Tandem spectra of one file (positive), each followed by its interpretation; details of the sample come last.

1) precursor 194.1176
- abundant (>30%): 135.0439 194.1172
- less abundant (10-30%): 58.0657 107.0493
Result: [M]+ of C11H16NO2; best candidate, uncertain: (4-carboxyphenyl)methyl-trimethylazanium, C[N+](C)(C)Cc1ccc(C(=O)O)cc1. Retention time: 13.9 min.
Candidates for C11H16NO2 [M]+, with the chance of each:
  (4-carboxyphenyl)methyl-trimethylazanium, C[N+](C)(C)Cc1ccc(C(=O)O)cc1 0.58
  (3-carboxyphenyl)methyl-trimethylazanium, C[N+](C)(C)Cc1cccc(C(=O)O)c1 0.06
  none of these 0.36
Fragment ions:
  194.1172 precursor
  135.0439 C8H7O2+
  107.0493 C7H7O+
  58.0657 C3H8N+

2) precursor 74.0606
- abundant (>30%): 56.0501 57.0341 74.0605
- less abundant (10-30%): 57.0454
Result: Tentative composition C3H8NO+. Retention time: 13.7 min.
Candidates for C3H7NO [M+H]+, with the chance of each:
  2-aminoprop-2-en-1-ol, C=C(N)CO 0.15
  N-Methylacetamide, CNC(C)=O 0.11
  Propanamide, CCC(N)=O 0.09
  3-aminoprop-2-en-1-ol, NC=CCO 0.08
  Aminoacetone, CC(=O)CN 0.07
  none of these 0.50
Fragment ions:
  74.0605 precursor
  57.0341 C3H5O+
  56.0501 C3H6N+

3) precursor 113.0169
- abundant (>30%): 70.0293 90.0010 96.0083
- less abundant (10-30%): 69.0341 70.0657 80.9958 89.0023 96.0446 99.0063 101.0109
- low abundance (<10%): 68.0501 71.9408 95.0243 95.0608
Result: Not annotated. Retention time: 13.9 min.

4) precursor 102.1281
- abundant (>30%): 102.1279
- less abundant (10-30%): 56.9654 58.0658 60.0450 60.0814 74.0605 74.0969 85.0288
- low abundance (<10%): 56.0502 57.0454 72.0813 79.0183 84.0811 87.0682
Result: Tentative composition C6H16N+. Retention time: 13.4 min.

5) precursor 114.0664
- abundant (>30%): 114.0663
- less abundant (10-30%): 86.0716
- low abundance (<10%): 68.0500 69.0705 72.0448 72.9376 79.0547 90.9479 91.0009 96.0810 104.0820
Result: Composition C4H8N3O+; not identified further. A better scan would help confirm this. Retention time: 13.6 min.

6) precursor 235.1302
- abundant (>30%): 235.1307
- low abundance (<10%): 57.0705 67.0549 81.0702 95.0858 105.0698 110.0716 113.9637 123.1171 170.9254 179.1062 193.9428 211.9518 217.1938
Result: Tentative composition C12H20NaO3+. The call may need more than this one scan. Retention time: 13.9 min.
Candidates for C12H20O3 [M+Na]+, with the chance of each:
  Dihydrojasmonic Acid, CCCCCC1C(=O)CCC1CC(=O)O 0.21
  none of these 0.79
Fragment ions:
  235.1307 precursor
  179.1062 C11H15O2+
  123.1171 C9H15+
  105.0698 C8H9+
  95.0858 C7H11+
  81.0702 C6H9+
  67.0549 C5H7+
  57.0705 C4H9+

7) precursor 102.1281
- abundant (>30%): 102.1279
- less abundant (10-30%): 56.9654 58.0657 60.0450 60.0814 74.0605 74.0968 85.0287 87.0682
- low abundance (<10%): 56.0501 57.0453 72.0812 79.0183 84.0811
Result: Tentative composition C6H16N+. Retention time: 13.8 min.

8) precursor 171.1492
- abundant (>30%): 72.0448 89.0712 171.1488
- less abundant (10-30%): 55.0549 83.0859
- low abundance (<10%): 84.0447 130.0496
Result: [M+H]+ of C9H18N2O; best candidate, uncertain: 3-Cyclohexyl-1,1-dimethylurea, CN(C)C(=O)NC1CCCCC1. Retention time: 13.7 min.
Candidates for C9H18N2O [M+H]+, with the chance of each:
  3-Cyclohexyl-1,1-dimethylurea, CN(C)C(=O)NC1CCCCC1 0.55
  none of these 0.45
Fragment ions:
  171.1488 precursor
  89.0712 C3H9N2O+
  84.0447 C4H6NO+
  83.0859 C6H11+
  72.0448 C3H6NO+
  55.0549 C4H7+

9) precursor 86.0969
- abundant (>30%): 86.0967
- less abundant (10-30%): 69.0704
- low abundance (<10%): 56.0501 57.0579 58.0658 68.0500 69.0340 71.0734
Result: Mass differences fit NH3 to 69.0704, C2H4 to 58.0658. By mass alone: 69.0704 C5H9+. Retention time: 13.8 min.

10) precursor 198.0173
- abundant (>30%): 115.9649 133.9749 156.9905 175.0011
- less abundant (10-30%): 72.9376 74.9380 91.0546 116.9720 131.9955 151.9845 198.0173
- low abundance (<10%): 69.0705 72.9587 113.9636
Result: Likely inorganic or metal-containing ion. Retention time: 13.5 min.

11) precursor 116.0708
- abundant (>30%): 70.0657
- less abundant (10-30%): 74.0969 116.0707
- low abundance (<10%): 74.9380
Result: Likely Proline, O=C(O)C1CCCN1 or a close isomer (C5H9NO2, [M+H]+). Retention time: 13.4 min.
Candidates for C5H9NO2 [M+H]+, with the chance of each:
  Proline, O=C(O)C1CCCN1 0.40
  2-(prop-1-enylamino)acetic acid, CC=CNCC(=O)O 0.03
  none of these 0.57
Fragment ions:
  116.0707 precursor
  70.0657 C4H8N+

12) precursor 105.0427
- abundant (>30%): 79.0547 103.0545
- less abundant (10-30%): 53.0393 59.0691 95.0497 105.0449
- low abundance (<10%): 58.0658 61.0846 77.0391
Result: Unassigned. Retention time: 13.4 min.

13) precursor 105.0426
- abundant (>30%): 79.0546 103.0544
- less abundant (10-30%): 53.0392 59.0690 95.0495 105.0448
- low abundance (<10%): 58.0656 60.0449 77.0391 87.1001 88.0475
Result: Unknown. Retention time: 13.8 min.

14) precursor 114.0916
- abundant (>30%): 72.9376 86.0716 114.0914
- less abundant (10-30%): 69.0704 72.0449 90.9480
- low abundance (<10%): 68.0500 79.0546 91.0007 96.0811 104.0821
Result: Composition C6H12NO+; not identified further. Retention time: 13.7 min.

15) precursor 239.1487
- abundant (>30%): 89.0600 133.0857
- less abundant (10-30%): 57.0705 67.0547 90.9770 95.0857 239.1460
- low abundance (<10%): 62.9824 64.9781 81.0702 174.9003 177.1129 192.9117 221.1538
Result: Likely pentaethylene glycol, OCCOCCOCCOCCOCCO or a close isomer (C10H22O6, [M+H]+). Retention time: 13.7 min.
Candidates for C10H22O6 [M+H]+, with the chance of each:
  pentaethylene glycol, OCCOCCOCCOCCOCCO 0.45
  none of these 0.55
Fragment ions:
  177.1129 C8H17O4+
  133.0857 C6H13O3+
  95.0857 C7H11+
  89.0600 C4H9O2+
  81.0702 C6H9+
  67.0547 C5H7+
  57.0705 C4H9+

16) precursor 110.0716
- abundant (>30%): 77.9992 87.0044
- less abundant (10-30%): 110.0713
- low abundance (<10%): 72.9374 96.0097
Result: Tentative composition C5H8N3+. A better scan would help confirm this. Much of the strong signal is not assigned to this ion. Retention time: 13.8 min.

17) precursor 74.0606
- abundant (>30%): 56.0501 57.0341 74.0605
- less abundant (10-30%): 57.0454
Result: Tentative composition C3H8NO+. Retention time: 13.9 min.
Candidates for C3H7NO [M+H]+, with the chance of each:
  2-aminoprop-2-en-1-ol, C=C(N)CO 0.15
  N-Methylacetamide, CNC(C)=O 0.11
  Propanamide, CCC(N)=O 0.09
  3-aminoprop-2-en-1-ol, NC=CCO 0.08
  Aminoacetone, CC(=O)CN 0.07
  none of these 0.50
Fragment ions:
  74.0605 precursor
  57.0341 C3H5O+
  56.0501 C3H6N+

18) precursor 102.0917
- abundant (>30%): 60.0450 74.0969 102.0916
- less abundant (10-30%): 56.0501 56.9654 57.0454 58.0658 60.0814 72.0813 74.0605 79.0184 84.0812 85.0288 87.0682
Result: Tentative composition C5H12NO+. Retention time: 13.7 min.
Fragment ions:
  102.0916 precursor
  84.0812 C5H10N+
  74.0969 C4H12N+
  74.0605 C3H8NO+
  72.0813 C4H10N+
  60.0814 C3H10N+
  60.0450 C2H6NO+
  58.0658 C3H8N+
  56.0501 C3H6N+

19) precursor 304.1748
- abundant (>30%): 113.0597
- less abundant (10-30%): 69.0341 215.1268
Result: Likely C=C(C)C(=O)OCCOCCOCCOC(=O)C(=C)C (C14H22O6, [M+NH4]+). Retention time: 13.8 min.
Candidates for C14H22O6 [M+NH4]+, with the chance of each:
  C=C(C)C(=O)OCCOCCOCCOC(=O)C(=C)C 0.74
  none of these 0.26
Fragment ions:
  113.0597 C6H9O2+
  69.0341 C4H5O+

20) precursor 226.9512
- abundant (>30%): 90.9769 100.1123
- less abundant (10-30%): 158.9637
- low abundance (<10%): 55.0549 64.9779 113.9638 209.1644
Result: Reads as salt cluster ion (C3H3O6Na4+). Retention time: 13.8 min.

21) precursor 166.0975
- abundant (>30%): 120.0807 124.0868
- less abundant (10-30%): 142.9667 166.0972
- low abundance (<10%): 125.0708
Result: Likely formula C8H11N3O ([M+H]+, ion C8H12N3O+). Retention time: 13.9 min.
Fragment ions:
  166.0972 precursor
  125.0708 C6H9N2O+
  124.0868 C6H10N3+

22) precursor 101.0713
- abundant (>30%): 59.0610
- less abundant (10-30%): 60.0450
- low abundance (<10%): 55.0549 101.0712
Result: Likely formula C4H8N2O ([M+H]+, ion C4H9N2O+). Retention time: 13.8 min.
Fragment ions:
  101.0712 precursor
  60.0450 C2H6NO+
  59.0610 C2H7N2+

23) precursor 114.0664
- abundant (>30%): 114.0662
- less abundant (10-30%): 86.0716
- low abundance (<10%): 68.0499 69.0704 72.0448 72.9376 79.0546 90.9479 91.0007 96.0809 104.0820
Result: Likely Creatinine, CN1CC(=O)NC1=N (C4H7N3O, [M+H]+). Retention time: 13.9 min.

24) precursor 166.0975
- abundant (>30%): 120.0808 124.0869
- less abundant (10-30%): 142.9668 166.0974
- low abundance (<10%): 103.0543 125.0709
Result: Likely formula C8H11N3O ([M+H]+, ion C8H12N3O+). Retention time: 13.6 min.
Fragment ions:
  166.0974 precursor
  125.0709 C6H9N2O+
  124.0869 C6H10N3+

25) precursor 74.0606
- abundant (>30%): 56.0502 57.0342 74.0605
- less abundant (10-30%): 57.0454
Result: Tentative composition C3H8NO+. Retention time: 13.5 min.
Candidates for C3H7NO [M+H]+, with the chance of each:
  2-aminoprop-2-en-1-ol, C=C(N)CO 0.15
  N-Methylacetamide, CNC(C)=O 0.11
  Propanamide, CCC(N)=O 0.09
  3-aminoprop-2-en-1-ol, NC=CCO 0.08
  Aminoacetone, CC(=O)CN 0.07
  none of these 0.50
Fragment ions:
  74.0605 precursor
  57.0342 C3H5O+
  56.0502 C3H6N+

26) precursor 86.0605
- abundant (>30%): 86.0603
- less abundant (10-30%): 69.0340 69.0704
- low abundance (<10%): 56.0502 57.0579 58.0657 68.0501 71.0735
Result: Mass differences fit NH3 to 69.0340, H2O to 68.0501, CO to 58.0657. By mass alone: 69.0340 C4H5O+. Retention time: 13.9 min.

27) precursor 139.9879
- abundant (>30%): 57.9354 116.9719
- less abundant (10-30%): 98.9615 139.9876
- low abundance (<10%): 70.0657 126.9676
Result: Likely inorganic or metal-containing ion. A better scan would help confirm this. Retention time: 13.8 min.

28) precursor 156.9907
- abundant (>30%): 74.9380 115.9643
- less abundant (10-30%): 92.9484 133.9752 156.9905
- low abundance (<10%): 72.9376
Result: Likely inorganic or metal-containing ion. Retention time: 13.5 min.

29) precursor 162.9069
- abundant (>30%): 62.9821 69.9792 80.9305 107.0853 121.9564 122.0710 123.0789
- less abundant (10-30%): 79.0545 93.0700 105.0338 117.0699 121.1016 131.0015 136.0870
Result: Not annotated. Retention time: 13.8 min.

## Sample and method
MS platform: Q Exactive Plus
Sample: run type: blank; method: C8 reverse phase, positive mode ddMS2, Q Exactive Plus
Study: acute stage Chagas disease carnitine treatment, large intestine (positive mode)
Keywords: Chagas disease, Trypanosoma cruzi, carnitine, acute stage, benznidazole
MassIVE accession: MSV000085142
